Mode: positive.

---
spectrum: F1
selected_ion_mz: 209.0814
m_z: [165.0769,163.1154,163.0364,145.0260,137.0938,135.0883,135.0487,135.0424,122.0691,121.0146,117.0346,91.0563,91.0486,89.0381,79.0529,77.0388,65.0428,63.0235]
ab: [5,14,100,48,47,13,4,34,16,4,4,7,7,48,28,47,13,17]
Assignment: Ion formula probably C11H13O4+. This spectrum alone may not be enough to confirm it. Some main peaks are unassigned, so the spectrum may be mixed. Retention 994 s.

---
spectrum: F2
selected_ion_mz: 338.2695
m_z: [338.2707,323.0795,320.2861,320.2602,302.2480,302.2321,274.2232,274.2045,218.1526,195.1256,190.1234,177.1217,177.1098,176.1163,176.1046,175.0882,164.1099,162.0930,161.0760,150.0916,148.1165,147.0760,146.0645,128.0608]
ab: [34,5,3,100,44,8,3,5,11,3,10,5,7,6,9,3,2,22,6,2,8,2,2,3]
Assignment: Formula candidates: C20H36NO3+ (score 0.77, explains 30%). The first would be C20H35NO3 as [M+H]+. If C20H36NO3+: peaks explained: 320.2602 C20H34NO2+, 302.2480 C20H32NO+. Precursor loses H2O to 320.2602, 2 H2O to 302.2480. Retention 992 s.

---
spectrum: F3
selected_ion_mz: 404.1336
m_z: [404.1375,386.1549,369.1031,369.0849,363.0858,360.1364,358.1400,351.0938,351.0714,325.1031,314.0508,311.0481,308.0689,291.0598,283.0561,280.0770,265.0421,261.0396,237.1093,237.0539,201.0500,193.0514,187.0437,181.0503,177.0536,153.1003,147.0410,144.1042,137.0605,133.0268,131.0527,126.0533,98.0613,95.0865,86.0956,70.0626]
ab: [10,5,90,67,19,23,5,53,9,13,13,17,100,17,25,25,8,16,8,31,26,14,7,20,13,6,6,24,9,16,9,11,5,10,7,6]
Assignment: Fragments with one fitting formula: 95.0865 C7H11+, 86.0956 C5H12N+. Retention 990 s.

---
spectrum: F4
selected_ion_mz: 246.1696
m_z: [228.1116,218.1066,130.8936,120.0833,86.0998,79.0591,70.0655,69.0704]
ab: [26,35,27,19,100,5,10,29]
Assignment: Ion formula probably C12H24NO4+. Some main peaks are unassigned, so the spectrum may be mixed. Retention 994 s.

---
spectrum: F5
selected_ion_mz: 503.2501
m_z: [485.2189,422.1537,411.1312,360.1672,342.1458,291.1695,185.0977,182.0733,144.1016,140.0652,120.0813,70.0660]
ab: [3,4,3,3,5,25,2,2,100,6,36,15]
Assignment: Formula candidates: C23H40N2O8P+ (score 0.13, explains 82%). Fragments with one fitting formula: 120.0813 C8H10N+, 70.0660 C4H8N+. Retention 992 s.

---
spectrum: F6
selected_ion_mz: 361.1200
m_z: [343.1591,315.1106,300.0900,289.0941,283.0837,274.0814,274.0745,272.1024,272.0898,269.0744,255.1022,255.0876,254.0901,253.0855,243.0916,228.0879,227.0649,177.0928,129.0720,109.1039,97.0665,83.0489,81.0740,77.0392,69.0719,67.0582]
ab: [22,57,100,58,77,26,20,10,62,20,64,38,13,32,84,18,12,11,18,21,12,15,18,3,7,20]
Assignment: Ion formula probably C18H18FN2O5+. Retention 993 s.
Possible structures for C18H17FN2O5 [M+H]+ (probability): 20% COc1cc(-c2nc3c(CC(=O)O)c(F)ccc3[nH]2)cc(OC)c1OC; 80% not listed
Fragment ions: 315.1106: C17H17NO5+•; 300.0900: C16H13FN2O3+•; 289.0941: C15H15NO5+•; 269.0744: C15H10FN2O2+ (C3H8O3 lost); 253.0855: C16H13O3+; 243.0916: C17H11N2+; 228.0879: C10H14NO5+; 129.0720: C7H10FO+; 83.0489: C5H7O+

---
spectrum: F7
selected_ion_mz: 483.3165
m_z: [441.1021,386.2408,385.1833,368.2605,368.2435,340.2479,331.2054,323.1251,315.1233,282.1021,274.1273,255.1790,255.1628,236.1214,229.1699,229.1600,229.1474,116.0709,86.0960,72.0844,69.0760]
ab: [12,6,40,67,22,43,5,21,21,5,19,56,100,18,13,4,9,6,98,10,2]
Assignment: Fragments with one fitting formula: 116.0709 C5H10NO2+, 86.0960 C5H12N+. Retention 989 s.

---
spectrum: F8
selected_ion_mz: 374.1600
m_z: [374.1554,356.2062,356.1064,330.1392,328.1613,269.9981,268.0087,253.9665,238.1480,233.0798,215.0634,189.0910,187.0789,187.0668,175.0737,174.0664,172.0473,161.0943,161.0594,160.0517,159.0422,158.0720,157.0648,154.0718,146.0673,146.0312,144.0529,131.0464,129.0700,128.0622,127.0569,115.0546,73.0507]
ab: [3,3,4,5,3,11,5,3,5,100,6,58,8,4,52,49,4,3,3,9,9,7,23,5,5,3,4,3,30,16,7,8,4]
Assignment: [M+NH4]+ of C20H20O6; a weak lead is Conidendrin, COc1cc(C2c3cc(O)c(OC)cc3CC3C(=O)OCC32)ccc1O or something close to it. Likely class: Lignan lactones. Retention 992 s.
Possible structures for C20H20O6 [M+NH4]+ (probability): 35% Conidendrin, COc1cc(C2c3cc(O)c(OC)cc3CC3C(=O)OCC32)ccc1O; 5% COc1cc(C2c3cc(O)c(OC)cc3CC3COC(=O)C32)ccc1O (in silico); 60% not listed
Fragment ions: 233.0798: C13H13O4+; 189.0910: C12H13O2+; 157.0648: C11H9O+; 154.0718: C4H12NO5+; 129.0700: C10H9+; 128.0622: C10H8+•; 115.0546: C9H7+

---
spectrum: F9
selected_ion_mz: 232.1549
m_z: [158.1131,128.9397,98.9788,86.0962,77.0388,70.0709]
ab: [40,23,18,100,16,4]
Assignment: Ion formula probably C11H22NO4+. This scan alone may not settle the call. Retention 990 s.
Fragment ions: 86.0962: C5H12N+; 77.0388: C6H5+

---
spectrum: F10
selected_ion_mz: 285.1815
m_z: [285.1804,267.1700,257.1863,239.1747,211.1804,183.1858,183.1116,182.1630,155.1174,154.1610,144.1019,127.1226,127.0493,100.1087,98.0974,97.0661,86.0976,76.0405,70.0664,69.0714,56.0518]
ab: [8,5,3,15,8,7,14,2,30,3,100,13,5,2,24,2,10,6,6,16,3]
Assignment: Ion C14H25N2O4+, likely [M+H]+ of C14H24N2O4; structure open. Likely class: Carboxylic acids and derivatives. Retention 991 s.
Fragment ions: 285.1804: C14H25N2O4+ precursor; 267.1700: C14H23N2O3+ (H2O lost); 239.1747: C13H23N2O2+ (CH2O2 lost); 211.1804: C12H23N2O+ (C2H2O3 lost); 183.1858: C11H23N2+; 155.1174: C8H15N2O+; 144.1019: C7H14NO2+; 127.1226: C7H15N2+; 98.0974: C6H12N+; 86.0976: C5H12N+; 76.0405: C2H6NO2+; 70.0664: C4H8N+

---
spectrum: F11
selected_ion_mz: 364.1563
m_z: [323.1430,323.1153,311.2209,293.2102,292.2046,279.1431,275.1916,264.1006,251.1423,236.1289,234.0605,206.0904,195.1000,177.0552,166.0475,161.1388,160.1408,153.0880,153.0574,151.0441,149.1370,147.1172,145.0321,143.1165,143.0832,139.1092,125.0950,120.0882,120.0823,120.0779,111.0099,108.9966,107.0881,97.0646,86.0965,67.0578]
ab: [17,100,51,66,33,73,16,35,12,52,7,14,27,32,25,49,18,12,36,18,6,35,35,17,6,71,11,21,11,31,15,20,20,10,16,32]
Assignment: Fragments with one fitting formula: 147.1172 C11H15+, 86.0965 C5H12N+. Retention 990 s.

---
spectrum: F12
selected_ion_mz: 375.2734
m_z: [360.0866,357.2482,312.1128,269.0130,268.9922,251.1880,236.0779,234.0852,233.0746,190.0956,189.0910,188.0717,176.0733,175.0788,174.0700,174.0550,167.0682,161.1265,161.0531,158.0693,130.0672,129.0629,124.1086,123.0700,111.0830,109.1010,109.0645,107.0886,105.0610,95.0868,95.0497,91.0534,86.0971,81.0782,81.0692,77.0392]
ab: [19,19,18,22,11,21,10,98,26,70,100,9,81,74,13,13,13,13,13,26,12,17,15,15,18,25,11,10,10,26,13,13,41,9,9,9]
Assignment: Fragments with one fitting formula: 109.1010 C8H13+, 95.0868 C7H11+, 86.0971 C5H12N+, 77.0392 C6H5+. Retention 993 s.

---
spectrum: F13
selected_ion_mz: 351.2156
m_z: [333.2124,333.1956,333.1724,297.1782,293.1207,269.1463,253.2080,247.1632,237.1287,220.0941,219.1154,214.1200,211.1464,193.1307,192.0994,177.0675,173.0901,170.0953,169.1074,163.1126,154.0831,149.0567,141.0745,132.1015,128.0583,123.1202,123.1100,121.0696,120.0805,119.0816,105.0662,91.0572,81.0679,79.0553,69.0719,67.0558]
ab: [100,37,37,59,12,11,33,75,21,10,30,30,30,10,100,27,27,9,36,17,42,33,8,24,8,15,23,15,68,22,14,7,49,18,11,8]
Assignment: Fragments with one fitting formula: 120.0805 C8H10N+, 119.0816 C4H11N2O2+, 79.0553 C6H7+. Retention 989 s.

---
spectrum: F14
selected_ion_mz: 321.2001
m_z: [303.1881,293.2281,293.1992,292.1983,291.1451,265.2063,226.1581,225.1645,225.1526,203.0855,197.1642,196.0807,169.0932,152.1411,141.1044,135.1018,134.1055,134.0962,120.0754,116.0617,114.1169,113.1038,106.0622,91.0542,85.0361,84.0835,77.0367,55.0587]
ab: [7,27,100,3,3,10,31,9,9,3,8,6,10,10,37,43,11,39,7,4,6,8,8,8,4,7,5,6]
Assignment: Fragments with one fitting formula: 135.1018 C6H15O3+, 134.0962 C9H12N+, 91.0542 C7H7+. Retention 993 s.

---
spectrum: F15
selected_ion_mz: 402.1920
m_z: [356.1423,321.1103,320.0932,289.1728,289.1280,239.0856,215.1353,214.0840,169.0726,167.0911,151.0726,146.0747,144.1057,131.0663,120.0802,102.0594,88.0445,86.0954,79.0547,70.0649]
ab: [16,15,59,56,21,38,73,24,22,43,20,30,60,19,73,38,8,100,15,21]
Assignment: Fragments with one fitting formula: 79.0547 C6H7+, 70.0649 C4H8N+. Retention 992 s.

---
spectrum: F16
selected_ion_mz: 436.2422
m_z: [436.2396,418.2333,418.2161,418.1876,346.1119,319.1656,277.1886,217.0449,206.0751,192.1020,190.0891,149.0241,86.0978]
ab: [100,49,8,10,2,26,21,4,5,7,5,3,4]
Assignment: Formula candidates: C20H35N3NaO6+ (score 0.10, explains 68%). Precursor loses H2O to 418.2333. Retention 991 s.

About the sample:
Source given for the study: vinegar
MS platform: Agilent 5977B,  TripleTOF5600
Material: commercial vinegar
Project: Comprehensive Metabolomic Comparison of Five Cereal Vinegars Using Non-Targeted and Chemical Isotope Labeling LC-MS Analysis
